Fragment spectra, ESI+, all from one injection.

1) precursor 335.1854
95.0856 (11, C7H11+), 107.0857 (12, C8H11+), 119.0856 (11, C9H11+), 121.1013 (11, C9H13+), 133.1013 (11, C10H13+), 145.1012 (11, C11H13+ (loss of C8H14O5)), 157.1012 (12, C12H13+ (loss of C7H14O5)), 159.1167 (11, C12H15+ (loss of C7H12O5)), 171.1170 (12, C13H15+ (loss of C6H12O5)), 184.2061 (54), 185.2095 (100), 201.1276 (10, C14H17O+ (loss of C5H10O4)), 243.1379 (10, C16H19O2+ (loss of C3H8O3)), 257.1540 (12, C17H21O2+ (loss of C2H6O3)), 271.1696 (17, C18H23O2+ (loss of CH2O2 + H2O)), 275.1646 (10, C17H23O3+ (loss of C2H4O2)), 289.1441 (10, C17H21O4+ (loss of C2H6O)), 289.1798 (10, C18H25O3+ (loss of CH2O2)), 299.1646 (16, C19H23O3+ (loss of 2 H2O)), 317.1383 (12), 317.1753 (27, C19H25O4+ (loss of H2O)), 335.1856 (34, C19H27O5+ (precursor))
Assignment: Ion formula C19H27O5+; adduct and structure open. Estimated probability 1.00. Observed at 454 s.

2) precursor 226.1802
81.0701 (2), 83.0857 (2, C6H11+ (loss of C7H13NO2)), 95.0856 (2), 105.0336 (7, C7H5O+ (loss of C6H19NO)), 106.0369 (9), 107.0855 (1), 109.0650 (1), 110.0965 (5, C7H12N+ (loss of C6H12O2)), 137.1324 (1), 138.0913 (4, C8H12NO+ (loss of C5H12O)), 149.0598 (12), 150.0632 (31), 165.1274 (1), 166.1221 (2), 180.1747 (17, C12H22N+ (loss of CH2O2)), 198.1853 (3, C12H24NO+ (loss of CO)), 208.1697 (53, C13H22NO+ (loss of H2O)), 226.1803 (100, C13H24NO2+ (precursor))
Assignment: Ion formula C13H24NO2+; adduct and structure open. A better scan would help confirm this. Estimated probability 0.95. Observed at 454 s.

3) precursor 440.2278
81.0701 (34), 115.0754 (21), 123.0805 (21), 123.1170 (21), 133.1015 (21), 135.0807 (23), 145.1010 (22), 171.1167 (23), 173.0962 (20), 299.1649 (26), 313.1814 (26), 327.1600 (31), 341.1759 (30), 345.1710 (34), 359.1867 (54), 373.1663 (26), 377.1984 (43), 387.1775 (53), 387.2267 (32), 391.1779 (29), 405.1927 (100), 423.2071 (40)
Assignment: Likely formula C22H30O8 ([M+NH4]+, ion C22H34NO8+). Observed at 456 s.

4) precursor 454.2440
81.0701 (31, C6H9+), 95.0855 (32, C7H11+), 99.0441 (64, C5H7O2+), 107.0855 (28, C8H11+), 109.0650 (28, C7H9O+), 119.0858 (42, C9H11+), 135.0806 (29, C9H11O+), 341.1751 (42, C21H25O4+ (loss of C2H11NO4)), 355.1909 (42, C22H27O4+ (loss of CH9NO4)), 359.1528 (27), 359.1870 (38), 373.1614 (28), 373.2028 (51), 387.1837 (35), 391.1682 (28), 391.2186 (34), 401.1965 (74, C23H29O6+ (loss of 2 H2O + NH3)), 405.1483 (29), 419.1662 (41), 419.2122 (100), 437.1667 (30), 437.2196 (37)
Assignment: Likely formula C23H32O8 ([M+NH4]+, ion C23H36NO8+). Estimated probability 0.96. Observed at 456 s.

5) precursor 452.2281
81.0702 (25, C6H9+), 93.0700 (30, C7H9+), 95.0856 (76, C7H11+), 105.0700 (21, C8H9+), 107.0856 (25, C8H11+), 109.1013 (21, C8H13+), 113.0961 (29, C7H13O+), 119.0856 (25, C9H11+), 121.1011 (28, C9H13+), 142.0863 (44), 145.1014 (23, C11H13+), 322.2382 (29, C19H32NO3+ (loss of C4H2O5)), 353.1753 (18, C22H25O4+ (loss of CH9NO4)), 357.1696 (28, C21H25O5+ (loss of C2H9NO3)), 371.1855 (27, C22H27O5+ (loss of CH7NO3)), 385.1648 (19, C22H25O6+ (loss of CH9NO2)), 389.1967 (29, C22H29O6+ (loss of CH5NO2)), 399.1757 (37), 416.3163 (64), 417.1876 (64), 434.3266 (100), 435.2060 (28)
Assignment: Ion formula probably C23H34NO8+. Estimated probability 0.53. Observed at 456 s.

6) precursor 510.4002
81.0701 (5, C6H9+), 89.0599 (7, C4H9O2+), 93.0702 (5, C7H9+), 95.0494 (5, C6H7O+), 95.0856 (5, C7H11+), 99.0441 (5, C5H7O2+), 107.0855 (6, C8H11+), 109.0650 (5, C7H9O+), 109.1012 (5, C8H13+), 119.0860 (5, C9H11+), 121.1010 (6, C9H13+), 133.1013 (5, C10H13+), 135.0806 (10, C9H11O+), 147.1164 (5, C11H15+), 161.0962 (5, C11H13O+), 228.2327 (9, C14H30NO+), 272.2583 (11, C16H34NO2+), 360.3115 (52, C20H42NO4+ (loss of C6H14O4)), 457.2212 (6), 475.1894 (5), 475.2473 (5), 510.4005 (100, C26H56NO8+ (precursor))
Assignment: Likely formula C26H55NO8 ([M+H]+, ion C26H56NO8+). Estimated probability 0.73. Observed at 463 s.
Candidates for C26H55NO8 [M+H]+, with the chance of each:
  CCCCCCCCCCN(CCOCCOCCOCCO)CCOCCOCCOCCO, p=0.50
  other, p=0.50

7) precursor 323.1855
95.0855 (47, C7H11+), 101.0598 (76, C5H9O2+), 107.0855 (48, C8H11+), 109.0649 (56, C7H9O+), 119.0851 (51, C9H11+), 123.0805 (53, C8H11O+), 133.1014 (49, C10H13+ (loss of C8H14O5)), 145.1012 (48, C11H13+ (loss of C7H14O5)), 151.0756 (53, C9H11O2+ (loss of C9H16O3)), 157.1014 (50, C12H13+ (loss of C6H14O5)), 159.1168 (56, C12H15+ (loss of C6H12O5)), 175.1119 (57, C12H15O+ (loss of C6H12O4)), 179.1431 (51, C12H19O+ (loss of C6H8O4)), 185.1343 (51), 199.1491 (49, C15H19+ (loss of C3H8O5)), 203.1069 (52, C13H15O2+ (loss of C5H12O3)), 245.1540 (56, C16H21O2+ (loss of C2H6O3)), 255.2152 (81), 259.1698 (73, C17H23O2+ (loss of CH2O2 + H2O)), 287.1641 (63, C18H23O3+ (loss of 2 H2O)), 305.1751 (100, C18H25O4+ (loss of H2O)), 323.1855 (92, C18H27O5+ (precursor))
Assignment: Likely formula C18H26O5 ([M+H]+, ion C18H27O5+). Estimated probability 0.84. Observed at 464 s.

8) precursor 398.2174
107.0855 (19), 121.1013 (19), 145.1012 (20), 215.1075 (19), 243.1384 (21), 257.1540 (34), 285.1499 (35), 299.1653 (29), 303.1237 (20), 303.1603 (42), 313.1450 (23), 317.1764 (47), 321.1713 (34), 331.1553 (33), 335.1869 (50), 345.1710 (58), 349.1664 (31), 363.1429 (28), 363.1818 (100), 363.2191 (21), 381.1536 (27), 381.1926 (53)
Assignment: Likely formula C20H28O7 ([M+NH4]+, ion C20H32NO7+). Observed at 464 s.

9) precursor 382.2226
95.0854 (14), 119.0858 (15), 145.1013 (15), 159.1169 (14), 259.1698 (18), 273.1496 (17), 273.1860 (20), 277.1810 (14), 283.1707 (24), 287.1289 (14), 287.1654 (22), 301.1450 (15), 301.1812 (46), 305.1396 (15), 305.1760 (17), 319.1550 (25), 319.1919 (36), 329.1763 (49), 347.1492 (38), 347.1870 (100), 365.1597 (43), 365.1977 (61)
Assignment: Likely formula C20H28O6 ([M+NH4]+, ion C20H32NO6+). Observed at 466 s.

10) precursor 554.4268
81.0703 (10, C6H9+), 89.0598 (14, C4H9O2+), 93.0700 (8, C7H9+), 95.0490 (9, C6H7O+), 95.0858 (8, C7H11+), 99.0440 (10, C5H7O2+), 107.0854 (9, C8H11+), 109.0648 (10, C7H9O+), 109.1014 (8, C8H13+), 121.1014 (9, C9H13+), 123.0807 (7, C8H11O+), 133.0862 (8, C6H13O3+), 133.1016 (10, C10H13+), 135.0808 (11, C9H11O+), 139.0757 (7, C8H11O2+), 145.1017 (7, C11H13+), 161.0965 (8, C11H13O+), 360.3114 (40, C20H42NO4+ (loss of C8H18O5)), 404.3367 (30, C22H46NO5+ (loss of C6H14O4)), 501.2488 (8), 518.3481 (8), 554.4268 (100, C28H60NO9+ (precursor))
Assignment: Likely formula C28H59NO9 ([M+H]+, ion C28H60NO9+). A better scan would help confirm this. Estimated probability 0.72. Observed at 467 s.
Candidates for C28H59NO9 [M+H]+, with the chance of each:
  CCCCCCCCCCN(CCOCCOCCOCCO)CCOCCOCCOCCOCCO (in silico), p=0.15
  other, p=0.85

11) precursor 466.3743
95.0491 (4), 107.0857 (4, C8H11+), 109.0647 (4, C7H9O+), 109.1012 (4, C8H13+), 119.0861 (5, C9H11+), 121.1012 (5, C9H13+), 133.1010 (5, C10H13+), 135.0802 (6, C9H11O+), 145.1014 (4, C11H13+), 159.1171 (4, C12H15+), 184.2061 (100, C12H26N+), 187.1124 (5, C13H15O+), 193.0861 (5, C11H13O3+), 353.1757 (5), 367.1920 (5), 371.1860 (5), 385.2018 (8), 403.2164 (6), 413.1918 (8), 431.2088 (13), 449.2284 (6), 466.3746 (99, C24H52NO7+ (precursor))
Assignment: Ion formula probably C24H52NO7+. This spectrum alone may not be enough to confirm it. Estimated probability 0.73. Observed at 468 s.

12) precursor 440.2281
95.0855 (28, C7H11+), 107.0857 (29, C8H11+), 109.0647 (28, C7H9O+), 119.0858 (26, C9H11+), 257.1536 (26, C17H21O2+ (loss of C5H13NO6)), 285.1485 (31), 299.1645 (43, C19H23O3+ (loss of C3H11NO5)), 313.1435 (26, C19H21O4+ (loss of C3H13NO4)), 313.1793 (26, C20H25O3+ (loss of C2H9NO5)), 317.1753 (26, C19H25O4+ (loss of C3H9NO4)), 327.1594 (39, C20H23O4+ (loss of C2H11NO4)), 341.1747 (28, C21H25O4+ (loss of CH9NO4)), 345.1703 (49, C20H25O5+ (loss of C2H9NO3)), 355.1545 (28, C21H23O5+ (loss of CH11NO3)), 359.1850 (59, C21H27O5+ (loss of CH7NO3)), 373.1645 (41, C21H25O6+ (loss of CH9NO2)), 377.1965 (48, C21H29O6+ (loss of CH5NO2)), 387.1759 (58), 387.2238 (36), 391.1796 (45), 405.1898 (100), 423.2045 (59)
Assignment: Ion formula C22H34NO8+; adduct and structure open. Estimated probability 1.00. Observed at 469 s.

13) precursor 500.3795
89.0599 (2), 95.0856 (2), 97.0650 (3), 99.0804 (5, C6H11O+), 101.0962 (4), 109.0649 (2), 115.0754 (9, C6H11O2+), 117.0911 (100, C6H13O2+), 119.0855 (2), 121.1012 (2), 175.1331 (43, C9H19O3+), 233.1748 (15, C12H25O4+), 251.1855 (4), 291.2188 (3), 309.2274 (3), 465.2152 (2), 483.3524 (6, C24H51O9+ (loss of NH3))
Assignment: [M+NH4]+ of C24H50O9, probably PPG (8), CC(O)COC(C)COC(C)COC(C)COC(C)COC(C)COC(C)COC(C)CO. Estimated probability 0.75. Observed at 471 s.
Candidates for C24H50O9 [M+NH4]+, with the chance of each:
  PPG (8), CC(O)COC(C)COC(C)COC(C)COC(C)COC(C)COC(C)COC(C)CO, p=0.75
  OCCCOCCCOCCCOCCCOCCCOCCCOCCCOCCCO, p=0.05
  CC(O)COC(C)COC(C)COC(C)COCC(C)OCC(C)OCC(C)OCC(C)O, p=0.04
  other, p=0.16

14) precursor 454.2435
95.0855 (34, C7H11+), 107.0858 (33, C8H11+), 109.0651 (32, C7H9O+), 109.1013 (34, C8H13+), 119.0857 (40, C9H11+), 123.0803 (31, C8H11O+), 133.1010 (32, C10H13+), 145.1012 (37, C11H13+), 295.1688 (31, C20H23O2+ (loss of C3H13NO6)), 313.1799 (30, C20H25O3+ (loss of C3H11NO5)), 341.1750 (38, C21H25O4+ (loss of C2H11NO4)), 355.1919 (38), 359.1479 (34), 359.1867 (34), 373.2014 (58, C22H29O5+ (loss of CH7NO3)), 387.1831 (40), 391.1690 (32), 401.1935 (40), 405.1966 (37), 419.2112 (100), 437.1672 (30), 437.2300 (31)
Assignment: Likely formula C23H32O8 ([M+NH4]+, ion C23H36NO8+). Estimated probability 0.97. Observed at 471 s.

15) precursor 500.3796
81.0703 (10, C6H9+), 95.0496 (10, C6H7O+), 95.0859 (13, C7H11+), 97.0651 (10, C6H9O+), 99.0809 (13, C6H11O+), 105.0704 (13, C8H9+), 107.0861 (14, C8H11+), 109.0655 (11, C7H9O+), 109.1017 (13, C8H13+), 115.0757 (31, C6H11O2+), 117.0546 (16, C5H9O3+), 117.0910 (100, C6H13O2+), 119.0856 (15, C9H11+), 121.1016 (13, C9H13+), 133.1016 (11, C10H13+), 135.0809 (14, C9H11O+), 161.0971 (10, C11H13O+), 163.1122 (10, C11H15O+), 175.1329 (44, C9H19O3+), 187.1126 (10, C13H15O+), 233.1754 (22, C12H25O4+), 465.2137 (12)
Assignment: Likely PPG (8), CC(O)COC(C)COC(C)COC(C)COC(C)COC(C)COC(C)COC(C)CO or a close isomer (C24H50O9, [M+NH4]+). Estimated probability 0.79. Observed at 483 s.
Candidates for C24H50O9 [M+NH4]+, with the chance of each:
  PPG (8), CC(O)COC(C)COC(C)COC(C)COC(C)COC(C)COC(C)COC(C)CO, p=0.21
  other, p=0.79

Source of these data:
Source given for the study: environmental samples
Instrument: Q Exactive
Study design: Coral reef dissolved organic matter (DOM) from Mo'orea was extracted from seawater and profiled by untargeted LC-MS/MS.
Setting: coral reef, Mo'orea
Method: Q Exactive LC-MS/MS, PPL extract
Material: seawater DOM (PPL extract)
Title: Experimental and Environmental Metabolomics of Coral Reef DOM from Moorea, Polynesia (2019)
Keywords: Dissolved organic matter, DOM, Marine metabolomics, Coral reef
